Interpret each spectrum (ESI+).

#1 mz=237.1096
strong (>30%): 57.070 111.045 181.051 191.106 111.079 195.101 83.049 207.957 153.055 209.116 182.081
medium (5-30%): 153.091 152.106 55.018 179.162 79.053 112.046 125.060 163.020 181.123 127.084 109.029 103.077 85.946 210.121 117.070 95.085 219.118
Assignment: Ion formula C13H17O4+; adduct and structure open. It comes off at 666 s.

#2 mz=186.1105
strong (>30%): 175.099 82.065 [C5H8N+ (loss of C4H8O3)] 108.080 58.065 [C3H8N+ (loss of C6H8O3)] 110.060 [C6H8NO+ (loss of C3H8O2)] 65.039 [C5H5+ (loss of C4H11NO3)] 150.091 [C9H12NO+ (loss of 2 H2O)]
medium (5-30%): 128.069 126.091 [C7H12NO+ (loss of C2H4O2)] 81.070 [C6H9+ (loss of C3H7NO3)] 59.930 151.088 168.103 [C9H14NO2+ (loss of H2O)] 174.093 83.050 [C5H7O+ (loss of C4H9NO2)] 86.963 122.098 55.017 129.054 [C6H9O3+ (loss of C3H7N)] 84.082 [C5H10N+ (loss of C4H6O3)] 119.085 109.064 [C7H9O+ (loss of C2H7NO2)] 69.032 162.089 83.063 120.056 [C8H8O+•] 98.096 [C6H12N+ (loss of C3H4O3)] 59.048 [C3H7O+ (loss of C6H9NO2)]
Assignment: C9H16NO3+; most likely C9H15NO3 as [M+H]+. No structure assigned. It comes off at 668 s.
Structure candidates for C9H15NO3 [M+H]+, most likely first: Ecgonine, CN1C2CCC1C(C(=O)O)C(O)C2: 0.07; Janfestine, COC(=O)C1CCN2CCC(O)C12: 0.04; prima-1, O=C1C2CCN(CC2)C1(CO)CO: 0.04; not listed: 0.85

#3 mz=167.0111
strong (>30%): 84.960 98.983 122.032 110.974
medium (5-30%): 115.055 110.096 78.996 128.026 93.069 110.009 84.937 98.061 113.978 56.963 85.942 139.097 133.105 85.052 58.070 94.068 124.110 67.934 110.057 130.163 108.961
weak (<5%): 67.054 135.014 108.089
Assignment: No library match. No confident formula. It comes off at 673 s.

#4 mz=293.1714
strong (>30%): 293.174 [C17H25O4+ precursor] 57.070 [C4H9+] 209.117 [C12H17O3+ (loss of C5H8O)] 181.049 [C9H9O4+ (loss of C8H16)] 237.113 [C13H17O4+ (loss of C4H8)] 153.055 [C8H9O3+ (loss of C9H16O)]
medium (5-30%): 111.043 [C6H7O2+ (loss of C11H18O2)] 195.102 [C11H15O3+ (loss of C6H10O)] 191.108 [C12H15O2+ (loss of C5H10O2)] 214.918 210.082 163.041 109.102 [C8H13+ (loss of C9H12O4)] 170.027 58.072 55.017 [C3H3O+] 219.102 [C13H15O3+ (loss of C4H10O)] 210.121 136.040 95.085 [C7H11+ (loss of C10H14O4)] 125.060 [C7H9O2+ (loss of C10H16O2)] 135.046 238.119 83.049 [C5H7O+] 112.049 154.059 251.126 139.040
Assignment: Best ion formula, uncertain: C17H25O4+. A better scan would help confirm this. It comes off at 686 s.

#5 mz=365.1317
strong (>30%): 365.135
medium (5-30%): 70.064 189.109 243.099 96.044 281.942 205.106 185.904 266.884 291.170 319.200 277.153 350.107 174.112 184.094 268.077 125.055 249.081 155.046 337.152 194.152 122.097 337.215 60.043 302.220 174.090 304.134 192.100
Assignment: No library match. No confident formula. Fragments with one fitting formula: 155.046 C6H7N2O3+, 122.097 C8H12N+, 70.064 C4H8N+. Commonly read as 70.064 (proline immonium), though other structures fit. It comes off at 689 s.

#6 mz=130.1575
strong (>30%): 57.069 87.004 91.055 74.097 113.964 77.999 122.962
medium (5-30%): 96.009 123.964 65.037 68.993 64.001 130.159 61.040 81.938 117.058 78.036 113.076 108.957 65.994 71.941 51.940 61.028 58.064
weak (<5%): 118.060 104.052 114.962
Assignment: Best ion formula, uncertain: C8H20N+. Some main peaks are unassigned, so the spectrum may be mixed. It comes off at 692 s.

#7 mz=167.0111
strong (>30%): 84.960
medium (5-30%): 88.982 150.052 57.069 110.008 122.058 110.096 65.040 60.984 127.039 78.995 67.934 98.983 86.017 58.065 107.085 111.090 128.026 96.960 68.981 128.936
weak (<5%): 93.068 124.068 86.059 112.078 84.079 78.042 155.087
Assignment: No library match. No confident formula. It comes off at 698 s.

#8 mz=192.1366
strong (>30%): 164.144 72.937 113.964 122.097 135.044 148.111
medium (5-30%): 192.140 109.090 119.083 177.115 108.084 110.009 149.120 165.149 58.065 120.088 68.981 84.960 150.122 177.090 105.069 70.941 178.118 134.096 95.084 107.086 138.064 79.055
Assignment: Ion formula C12H18NO+; adduct and structure open. A better scan would help confirm this. Some main peaks are unassigned, so the spectrum may be mixed. It comes off at 699 s.

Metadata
Source: Streptomyces sp.
Sample metadata: material: mycelium; strain: CBMAI 2043; medium: GYM
Data set: Endophytic Streptomyces sp. CBMAI 2043
Accession: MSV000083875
